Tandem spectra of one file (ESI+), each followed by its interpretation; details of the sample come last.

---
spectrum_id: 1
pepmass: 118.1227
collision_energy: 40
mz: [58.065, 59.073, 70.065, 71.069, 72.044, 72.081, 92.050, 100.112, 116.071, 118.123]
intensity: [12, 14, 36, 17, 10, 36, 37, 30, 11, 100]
ion: ["C3H8N+ (C3H8O lost)", null, "C4H8N+ (C2H8O lost)", null, null, "C4H10N+ (C2H6O lost)", null, "C6H14N+ (H2O lost)", null, "C6H16NO+ (precursor)"]
ID: Ion formula C6H16NO+; adduct and structure open. Estimated probability 1.00. The spectrum may be mixed. Elutes at 5.0 min.

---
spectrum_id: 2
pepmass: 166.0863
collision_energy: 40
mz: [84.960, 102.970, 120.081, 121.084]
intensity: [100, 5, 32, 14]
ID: Neutral losses: CH2O2 to 120.081. Fragments with one fitting formula: 120.081 C8H10N+. No confident formula. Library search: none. Elutes at 5.0 min.

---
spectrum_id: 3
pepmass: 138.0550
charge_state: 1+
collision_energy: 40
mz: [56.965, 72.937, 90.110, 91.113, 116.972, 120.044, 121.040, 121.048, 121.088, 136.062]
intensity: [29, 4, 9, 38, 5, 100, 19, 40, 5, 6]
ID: Neutral losses: H2O to 120.044. No confident formula. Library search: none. The spectrum may be mixed. Elutes at 5.0 min.

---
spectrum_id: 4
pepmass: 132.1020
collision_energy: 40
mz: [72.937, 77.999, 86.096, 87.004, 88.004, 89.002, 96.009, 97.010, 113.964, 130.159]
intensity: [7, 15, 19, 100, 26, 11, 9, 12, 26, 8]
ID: Fragments with one fitting formula: 86.096 C5H12N+. No confident formula. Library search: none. The spectrum may be mixed. Elutes at 5.1 min.

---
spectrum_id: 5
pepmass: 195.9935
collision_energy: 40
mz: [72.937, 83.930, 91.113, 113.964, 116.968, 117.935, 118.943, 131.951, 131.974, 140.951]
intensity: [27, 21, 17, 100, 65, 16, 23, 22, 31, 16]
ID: Likely inorganic or metal-containing ion. Estimated probability 0.80. Elutes at 5.2 min.

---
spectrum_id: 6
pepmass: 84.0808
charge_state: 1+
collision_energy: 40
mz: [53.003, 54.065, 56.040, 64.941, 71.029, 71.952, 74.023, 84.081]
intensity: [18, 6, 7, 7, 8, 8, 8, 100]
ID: Ion formula probably C5H10N+. May be an in-source fragment. Elutes at 5.0 min.

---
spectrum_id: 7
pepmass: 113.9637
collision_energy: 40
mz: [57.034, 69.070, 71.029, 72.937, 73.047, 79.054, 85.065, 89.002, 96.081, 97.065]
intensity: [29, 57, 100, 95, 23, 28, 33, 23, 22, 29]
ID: No confident formula. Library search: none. The spectrum may be mixed. Elutes at 5.0 min.

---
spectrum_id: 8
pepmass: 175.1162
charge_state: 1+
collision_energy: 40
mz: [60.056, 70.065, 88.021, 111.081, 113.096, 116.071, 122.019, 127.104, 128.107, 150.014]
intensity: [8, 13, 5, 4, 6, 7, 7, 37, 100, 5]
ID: Likely formula C8H15NO3 ([M+H]+, ion C8H16NO3+). The selected precursor is its M+1 isotope peak. Estimated probability 0.71. Elutes at 5.0 min.

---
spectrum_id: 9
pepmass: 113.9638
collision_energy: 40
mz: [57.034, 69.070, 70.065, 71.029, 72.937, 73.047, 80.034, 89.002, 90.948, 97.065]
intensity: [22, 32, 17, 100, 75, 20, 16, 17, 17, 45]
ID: No confident formula. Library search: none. The spectrum may be mixed. Elutes at 5.1 min.

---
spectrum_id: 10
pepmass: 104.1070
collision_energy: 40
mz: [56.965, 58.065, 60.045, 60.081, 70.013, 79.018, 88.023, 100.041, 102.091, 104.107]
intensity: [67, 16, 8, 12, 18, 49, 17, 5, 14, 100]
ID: Fragments with one fitting formula: 102.091 C5H12NO+, 60.081 C3H10N+, 60.045 C2H6NO+, 58.065 C3H8N+. No confident formula. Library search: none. The spectrum may be mixed. Elutes at 5.0 min.

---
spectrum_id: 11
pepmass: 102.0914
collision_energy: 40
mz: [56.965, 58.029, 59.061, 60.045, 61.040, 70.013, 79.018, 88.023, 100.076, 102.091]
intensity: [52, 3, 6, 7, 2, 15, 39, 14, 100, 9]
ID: Ion formula C5H12NO+; adduct and structure open. Much of the strong signal is not assigned to this ion. The spectrum may be mixed. Elutes at 5.1 min.

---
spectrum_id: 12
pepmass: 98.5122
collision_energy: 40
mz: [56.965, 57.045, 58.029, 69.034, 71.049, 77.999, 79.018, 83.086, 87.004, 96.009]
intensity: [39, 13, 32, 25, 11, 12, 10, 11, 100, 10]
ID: No confident formula. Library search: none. Elutes at 5.0 min.

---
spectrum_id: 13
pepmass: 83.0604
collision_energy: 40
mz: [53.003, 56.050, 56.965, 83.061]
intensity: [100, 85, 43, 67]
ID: Likely formula C4H6N2 ([M+H]+, ion C4H7N2+). Elutes at 5.2 min.

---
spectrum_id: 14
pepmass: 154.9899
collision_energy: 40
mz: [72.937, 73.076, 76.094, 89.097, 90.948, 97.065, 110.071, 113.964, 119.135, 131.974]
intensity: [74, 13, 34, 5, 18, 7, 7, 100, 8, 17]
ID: Probably not a sample metabolite as such: iron adduct ion, FeC4H7N2O+. Estimated probability 0.96. Elutes at 4.9 min.

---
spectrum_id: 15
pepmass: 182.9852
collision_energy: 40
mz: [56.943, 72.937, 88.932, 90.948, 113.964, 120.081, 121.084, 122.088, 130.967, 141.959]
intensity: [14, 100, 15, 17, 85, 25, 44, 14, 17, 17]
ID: Likely inorganic or metal-containing ion. Estimated probability 0.65. Elutes at 5.1 min.

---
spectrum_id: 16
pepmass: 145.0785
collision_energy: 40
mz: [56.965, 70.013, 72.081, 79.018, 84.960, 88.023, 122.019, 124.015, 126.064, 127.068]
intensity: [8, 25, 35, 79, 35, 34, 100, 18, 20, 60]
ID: Neutral losses: H2O to 127.068. Fragments with one fitting formula: 72.081 C4H10N+. No confident formula. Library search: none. The spectrum may be mixed. Elutes at 5.0 min.

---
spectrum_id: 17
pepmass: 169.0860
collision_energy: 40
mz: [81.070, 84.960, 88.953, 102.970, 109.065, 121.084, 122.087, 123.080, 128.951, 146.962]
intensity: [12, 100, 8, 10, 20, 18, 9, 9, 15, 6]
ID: Likely formula C9H12O3 ([M+H]+, ion C9H13O3+). Much of the strong signal is not assigned to this ion. Elutes at 5.1 min.

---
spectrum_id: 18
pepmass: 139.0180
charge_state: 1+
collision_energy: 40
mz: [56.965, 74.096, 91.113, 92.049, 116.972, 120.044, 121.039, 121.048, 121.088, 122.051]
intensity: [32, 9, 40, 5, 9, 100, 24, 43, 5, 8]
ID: Fragments with one fitting formula: 92.049 C6H6N+. No confident formula. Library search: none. The spectrum may be mixed. Elutes at 5.0 min.

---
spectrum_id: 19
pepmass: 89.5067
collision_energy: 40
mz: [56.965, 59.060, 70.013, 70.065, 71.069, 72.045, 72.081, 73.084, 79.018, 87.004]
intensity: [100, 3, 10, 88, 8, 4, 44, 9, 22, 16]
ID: No confident formula. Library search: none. The spectrum may be mixed. Elutes at 4.9 min.

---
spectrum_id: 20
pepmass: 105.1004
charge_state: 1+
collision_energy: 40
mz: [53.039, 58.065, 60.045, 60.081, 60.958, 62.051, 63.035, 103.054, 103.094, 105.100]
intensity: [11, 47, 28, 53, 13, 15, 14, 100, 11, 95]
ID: Fragments with one fitting formula: 60.081 C3H10N+, 60.045 C2H6NO+. No confident formula. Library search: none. Elutes at 4.9 min.

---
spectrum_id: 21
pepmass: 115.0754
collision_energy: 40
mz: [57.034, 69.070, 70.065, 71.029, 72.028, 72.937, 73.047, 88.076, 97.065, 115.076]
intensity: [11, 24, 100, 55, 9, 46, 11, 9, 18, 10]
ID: Neutral losses: H2O to 97.065, CH2O2 to 69.070. Fragments with one fitting formula: 97.065 C6H9O+, 70.065 C4H8N+, 69.070 C5H9+, 57.034 C3H5O+. No confident formula. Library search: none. Elutes at 5.0 min.

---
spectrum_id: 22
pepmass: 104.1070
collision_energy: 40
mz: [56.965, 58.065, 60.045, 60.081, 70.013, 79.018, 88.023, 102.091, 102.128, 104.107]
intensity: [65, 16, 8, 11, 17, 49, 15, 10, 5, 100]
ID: Fragments with one fitting formula: 102.091 C5H12NO+, 60.081 C3H10N+, 60.045 C2H6NO+, 58.065 C3H8N+. No confident formula. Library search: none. The spectrum may be mixed. Elutes at 5.1 min.

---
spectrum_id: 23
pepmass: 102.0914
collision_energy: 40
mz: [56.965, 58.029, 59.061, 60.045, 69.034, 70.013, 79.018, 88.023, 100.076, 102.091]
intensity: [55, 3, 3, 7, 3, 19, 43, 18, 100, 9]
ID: Ion formula C5H12NO+; adduct and structure open. Much of the strong signal is not assigned to this ion. The spectrum may be mixed. Elutes at 5.0 min.

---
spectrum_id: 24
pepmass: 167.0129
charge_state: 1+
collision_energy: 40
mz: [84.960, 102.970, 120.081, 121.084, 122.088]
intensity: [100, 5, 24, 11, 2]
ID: Probably not a sample metabolite as such: calcium adduct ion, CaC5H7N2O2+. Estimated probability 0.86. Elutes at 5.2 min.

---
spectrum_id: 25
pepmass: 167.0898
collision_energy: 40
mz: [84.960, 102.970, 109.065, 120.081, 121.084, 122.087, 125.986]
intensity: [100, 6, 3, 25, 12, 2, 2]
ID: Ion formula C9H12NO2+; adduct and structure open. The selected precursor is its M+1 isotope peak. The spectrum may be mixed. Elutes at 5.1 min.

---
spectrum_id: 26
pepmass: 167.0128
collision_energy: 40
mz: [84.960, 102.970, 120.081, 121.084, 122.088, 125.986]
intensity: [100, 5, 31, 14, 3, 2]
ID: Probably not a sample metabolite as such: calcium adduct ion, CaC5H7N2O2+. Estimated probability 0.86. Elutes at 5.0 min.

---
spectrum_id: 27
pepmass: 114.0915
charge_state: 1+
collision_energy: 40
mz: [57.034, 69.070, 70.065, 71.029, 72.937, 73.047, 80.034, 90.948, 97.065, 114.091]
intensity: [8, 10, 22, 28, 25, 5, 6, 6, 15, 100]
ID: Ion formula C6H12NO+; adduct and structure open. The spectrum may be mixed. Elutes at 5.1 min.

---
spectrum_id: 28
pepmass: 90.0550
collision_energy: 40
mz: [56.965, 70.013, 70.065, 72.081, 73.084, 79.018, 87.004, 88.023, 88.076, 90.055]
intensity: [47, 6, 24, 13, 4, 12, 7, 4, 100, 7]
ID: No confident formula. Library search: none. The spectrum may be mixed. Elutes at 4.9 min.

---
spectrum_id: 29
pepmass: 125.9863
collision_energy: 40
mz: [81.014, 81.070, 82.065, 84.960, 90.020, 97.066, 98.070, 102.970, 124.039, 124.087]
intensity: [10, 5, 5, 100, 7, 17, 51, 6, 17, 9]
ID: No confident formula. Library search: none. Elutes at 5.1 min.

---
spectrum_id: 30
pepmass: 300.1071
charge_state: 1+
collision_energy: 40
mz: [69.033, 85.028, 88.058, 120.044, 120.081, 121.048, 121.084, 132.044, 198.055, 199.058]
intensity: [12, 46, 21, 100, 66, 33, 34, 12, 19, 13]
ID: Neutral losses: C6H12O6 to 120.044. Fragments with one fitting formula: 132.044 C8H6NO+, 120.081 C8H10N+, 85.028 C4H5O2+, 69.033 C4H5O+. No confident formula. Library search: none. Elutes at 4.9 min.

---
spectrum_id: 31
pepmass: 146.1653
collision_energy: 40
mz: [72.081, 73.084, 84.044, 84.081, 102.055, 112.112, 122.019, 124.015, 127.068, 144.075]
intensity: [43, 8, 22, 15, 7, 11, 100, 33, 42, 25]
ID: Fragments with one fitting formula: 72.081 C4H10N+. No confident formula. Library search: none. Elutes at 5.2 min.

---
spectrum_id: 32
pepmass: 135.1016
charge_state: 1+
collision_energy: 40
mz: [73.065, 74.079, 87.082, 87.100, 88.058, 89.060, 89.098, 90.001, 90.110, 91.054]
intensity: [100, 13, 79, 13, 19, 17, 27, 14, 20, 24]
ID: Likely formula C6H14O3 ([M+H]+, ion C6H15O3+). Elutes at 5.2 min.

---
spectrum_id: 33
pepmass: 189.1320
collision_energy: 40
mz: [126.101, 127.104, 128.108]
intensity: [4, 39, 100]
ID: Ion formula probably C9H18NO3+. The selected precursor is its M+1 isotope peak. Estimated probability 0.57. Elutes at 5.1 min.

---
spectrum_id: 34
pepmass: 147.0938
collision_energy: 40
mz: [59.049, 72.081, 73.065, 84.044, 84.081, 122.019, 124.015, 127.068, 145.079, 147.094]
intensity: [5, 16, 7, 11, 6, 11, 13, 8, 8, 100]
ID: Fragments with one fitting formula: 84.081 C5H10N+, 72.081 C4H10N+. No confident formula. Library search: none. Elutes at 5.1 min.

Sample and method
Sample origin: Caenorhabditis elegans
Treatment: heat shock
Method: positive mode
Extract: Unfractionated
Title: Heatshock response of C. elegans using IROA (II)
Repository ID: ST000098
